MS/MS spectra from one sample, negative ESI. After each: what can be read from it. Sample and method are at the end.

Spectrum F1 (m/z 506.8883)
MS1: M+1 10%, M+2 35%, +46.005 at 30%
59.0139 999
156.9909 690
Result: Reads as salt cluster ion (C4H6O13F6P2Na3-). Estimated probability 0.78. It comes off at 6.0 min. Energy setting: 77.

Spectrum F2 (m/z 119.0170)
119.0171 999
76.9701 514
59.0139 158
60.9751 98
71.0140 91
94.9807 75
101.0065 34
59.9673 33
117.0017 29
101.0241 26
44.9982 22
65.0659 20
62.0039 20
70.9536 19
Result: Likely inorganic or metal-containing ion. This scan alone may not settle the call. Estimated probability 0.78. The spectrum may be mixed. It comes off at 6.0 min. Energy setting: 77.

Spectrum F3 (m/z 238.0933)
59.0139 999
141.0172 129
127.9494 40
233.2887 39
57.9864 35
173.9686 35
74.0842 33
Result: C8H16NO7-; most likely C8H17NO7 as [M-H]-. No structure assigned. Estimated probability 0.83. It comes off at 6.0 min. Energy setting: 77.
Peaks: 59.0139: C2H3O2-

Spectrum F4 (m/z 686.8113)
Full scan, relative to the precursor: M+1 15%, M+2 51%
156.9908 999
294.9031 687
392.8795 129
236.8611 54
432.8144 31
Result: Likely inorganic or metal-containing ion. Estimated probability 0.80. It comes off at 6.0 min. Energy setting: 77.

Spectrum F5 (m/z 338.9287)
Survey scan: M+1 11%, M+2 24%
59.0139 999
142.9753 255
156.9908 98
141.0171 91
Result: Reads as salt cluster ion (C5H10O10PK2-). Estimated probability 0.94. It comes off at 6.0 min. Energy setting: 77.

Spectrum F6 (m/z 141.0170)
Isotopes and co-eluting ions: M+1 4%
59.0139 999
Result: Reads as salt cluster ion (C4H6O4Na-). This scan alone may not settle the call. Estimated probability 0.95. It comes off at 6.0 min. Energy setting: 77.

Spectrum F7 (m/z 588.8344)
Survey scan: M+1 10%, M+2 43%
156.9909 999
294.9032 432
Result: Reads as salt cluster ion (C8H7O14ClF3Na4K2-). Estimated probability 0.71. It comes off at 6.0 min. Energy setting: 77.

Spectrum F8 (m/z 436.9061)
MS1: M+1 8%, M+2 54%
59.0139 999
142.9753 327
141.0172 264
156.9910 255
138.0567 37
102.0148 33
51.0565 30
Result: Reads as salt cluster ion (C5H7O14PNa5-). Estimated probability 0.85. It comes off at 6.0 min. Energy setting: 77.

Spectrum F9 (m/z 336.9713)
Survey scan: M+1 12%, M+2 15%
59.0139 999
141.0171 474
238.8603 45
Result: Reads as salt cluster ion (C6H12O10PNaK-). Estimated probability 0.83. It comes off at 6.0 min. Energy setting: 77.

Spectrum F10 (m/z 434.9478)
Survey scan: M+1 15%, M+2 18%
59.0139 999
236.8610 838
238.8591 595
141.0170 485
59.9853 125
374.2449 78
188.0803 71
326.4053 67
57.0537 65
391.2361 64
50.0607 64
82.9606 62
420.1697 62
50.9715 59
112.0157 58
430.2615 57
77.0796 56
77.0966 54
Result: Reads as salt cluster ion (C8H15O12PNaK2-). Estimated probability 0.84. It comes off at 6.0 min. Energy setting: 77.

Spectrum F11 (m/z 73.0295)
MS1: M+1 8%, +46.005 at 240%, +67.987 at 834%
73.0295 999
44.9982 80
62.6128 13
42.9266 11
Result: The ion is C3H5O2-. This scan alone may not settle the call. Estimated probability 0.98. It comes off at 6.0 min. Energy setting: 77.
Peaks: 44.9982: CHO2- (C2H4 lost) | 73.0295: precursor
Structure candidates for C3H6O2 [M-H]-, most likely first: propionate, CCC(=O)O (29%) | not listed (71%)

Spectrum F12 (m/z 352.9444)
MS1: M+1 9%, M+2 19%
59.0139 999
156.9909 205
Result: Reads as salt cluster ion (C6H12O10PK2-). Estimated probability 0.96. It comes off at 6.0 min. Energy setting: 77.

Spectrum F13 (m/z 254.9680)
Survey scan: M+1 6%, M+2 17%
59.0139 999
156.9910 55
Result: Reads as salt cluster ion (C6H9O6K2-). This scan alone may not settle the call. Estimated probability 0.95. It comes off at 6.0 min. Energy setting: 77.

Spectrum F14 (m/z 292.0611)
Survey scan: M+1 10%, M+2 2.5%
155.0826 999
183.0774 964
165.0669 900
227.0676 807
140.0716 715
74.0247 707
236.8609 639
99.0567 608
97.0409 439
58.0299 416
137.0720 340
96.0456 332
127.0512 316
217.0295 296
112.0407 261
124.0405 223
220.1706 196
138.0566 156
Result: Ion formula probably C9H14N3O6S-. Estimated probability 0.80. It comes off at 6.1 min. Energy setting: 77.
Peaks: 58.0299: C2H4NO- | 74.0247: C2H4NO2- | 96.0456: C5H6NO- | 97.0409: C4H5N2O- | 99.0567: C4H7N2O- | 112.0407: C5H6NO2- | 124.0405: C6H6NO2- | 127.0512: C5H7N2O2- | 137.0720: C7H9N2O- | 138.0566: C7H8NO2- | 140.0716: C7H10NO2- | 155.0826: C7H11N2O2- | 165.0669: C8H9N2O2- | 183.0774: C8H11N2O3- | 217.0295: C7H9N2O4S- (C2H5NO2 lost) | 227.0676: C9H11N2O5- (H3NOS lost)

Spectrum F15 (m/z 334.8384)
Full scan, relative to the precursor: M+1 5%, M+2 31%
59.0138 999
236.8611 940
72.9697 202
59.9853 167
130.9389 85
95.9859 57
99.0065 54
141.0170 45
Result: Likely inorganic or metal-containing ion. Estimated probability 0.80. It comes off at 6.1 min. Energy setting: 77.

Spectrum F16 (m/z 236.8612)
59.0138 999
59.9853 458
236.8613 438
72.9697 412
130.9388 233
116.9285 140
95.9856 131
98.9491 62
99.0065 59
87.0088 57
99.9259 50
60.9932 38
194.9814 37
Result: Likely inorganic or metal-containing ion. Estimated probability 0.80. The spectrum may be mixed. It comes off at 6.1 min. Energy setting: 77.

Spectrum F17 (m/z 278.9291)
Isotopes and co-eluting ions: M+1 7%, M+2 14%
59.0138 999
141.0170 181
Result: Reads as salt cluster ion (C4H6O8ClNaK-). Estimated probability 0.97. It comes off at 6.1 min. Energy setting: 77.

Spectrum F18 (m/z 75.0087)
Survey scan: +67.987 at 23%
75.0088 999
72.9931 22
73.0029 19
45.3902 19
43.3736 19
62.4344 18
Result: The ion is C2H3O3-. This scan alone may not settle the call. It comes off at 6.1 min. Energy setting: 77.

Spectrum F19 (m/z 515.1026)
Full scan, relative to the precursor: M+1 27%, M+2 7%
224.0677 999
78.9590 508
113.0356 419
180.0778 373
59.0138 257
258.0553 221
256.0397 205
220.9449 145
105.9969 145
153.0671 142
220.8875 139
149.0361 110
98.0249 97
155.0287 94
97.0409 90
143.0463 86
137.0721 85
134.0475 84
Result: Ion formula probably C18H23N6O8S2-. Estimated probability 0.56. It comes off at 6.2 min. Energy setting: 77.
Peaks: 59.0138: C2H3O2- | 97.0409: C4H5N2O- | 98.0249: C4H4NO2- | 105.9969: C2H4NO2S- | 113.0356: C4H5N2O2- | 134.0475: C5H4N5- | 137.0721: C7H9N2O- | 143.0463: C5H7N2O3- | 149.0361: C7H5N2O2- | 153.0671: C7H9N2O2- | 155.0287: C6H7N2OS- | 180.0778: C8H10N3O2- | 224.0677: C9H10N3O4-

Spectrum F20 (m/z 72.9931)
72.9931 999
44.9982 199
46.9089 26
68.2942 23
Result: C2HO3-; most likely C2H2O3 as [M-H]-. No structure assigned. This scan alone may not settle the call. Estimated probability 0.92. The spectrum may be mixed. It comes off at 6.2 min. Energy setting: 77.
Peaks: 44.9982: CHO2- (CO lost) | 72.9931: precursor
Structure candidates for C2H2O3 [M-H]-, most likely first: glyoxylate, O=CC(=O)O (45%) | 2,4-dioxabicyclo[1.1.0]butan-1-ol, OC12OC1O2 (7%) | 3-hydroxyoxiran-2-one, O=C1OC1O (3%) | dioxet-3-ol, Oc1coo1 (3%) | not listed (42%)

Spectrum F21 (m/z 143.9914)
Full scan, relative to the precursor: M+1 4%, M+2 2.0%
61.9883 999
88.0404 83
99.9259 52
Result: Reads as salt cluster ion (C2H3NO5Na-). This scan alone may not settle the call. Estimated probability 0.95. It comes off at 6.2 min. Energy setting: 77.

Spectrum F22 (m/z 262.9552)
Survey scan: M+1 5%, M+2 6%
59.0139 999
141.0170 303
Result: Reads as salt cluster ion (C4H6O8ClNa2-). Estimated probability 0.97. It comes off at 6.2 min. Energy setting: 77.

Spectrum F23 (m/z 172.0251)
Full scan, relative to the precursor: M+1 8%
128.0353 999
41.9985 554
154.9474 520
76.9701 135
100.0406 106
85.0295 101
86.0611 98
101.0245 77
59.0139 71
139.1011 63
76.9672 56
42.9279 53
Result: C6H6NO5-; most likely C6H7NO5 as [M-H]-. No structure assigned. Estimated probability 0.78. It comes off at 6.2 min. Energy setting: 77.
Peaks: 41.9985: CNO- | 59.0139: C2H3O2- | 85.0295: C4H5O2- (C2HNO3 lost) | 100.0406: C4H6NO2- (C2O3 lost) | 101.0245: C4H5O3- (C2HNO2 lost) | 128.0353: C5H6NO3- (CO2 lost)

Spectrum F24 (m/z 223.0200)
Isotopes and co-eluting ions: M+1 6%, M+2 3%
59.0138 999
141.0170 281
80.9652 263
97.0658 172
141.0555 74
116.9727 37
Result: Reads as salt cluster ion (C6H9O6Na2-). Estimated probability 0.97. It comes off at 6.3 min. Energy setting: 77.

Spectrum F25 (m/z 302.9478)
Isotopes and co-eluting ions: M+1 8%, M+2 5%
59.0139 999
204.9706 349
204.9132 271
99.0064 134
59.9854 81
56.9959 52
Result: Neutral losses: H3PO4 to 204.9706. By mass alone: 59.0139 C2H3O2-. It comes off at 6.3 min. Energy setting: 77.

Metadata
Source: Mus musculus
MS platform: Thermo orbitrap exploris 240
Preparation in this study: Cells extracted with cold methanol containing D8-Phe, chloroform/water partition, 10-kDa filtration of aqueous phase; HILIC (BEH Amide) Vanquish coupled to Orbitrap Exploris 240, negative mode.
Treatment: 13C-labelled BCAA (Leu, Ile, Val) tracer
Material: differentiated brown adipocytes
Time: 2 h
Genotype: control (empty vector)
Run details: chromatography: HILIC; ACQUITY UPLC BEH Amide (100 × 2.1mm, 1.7um)
Dataset: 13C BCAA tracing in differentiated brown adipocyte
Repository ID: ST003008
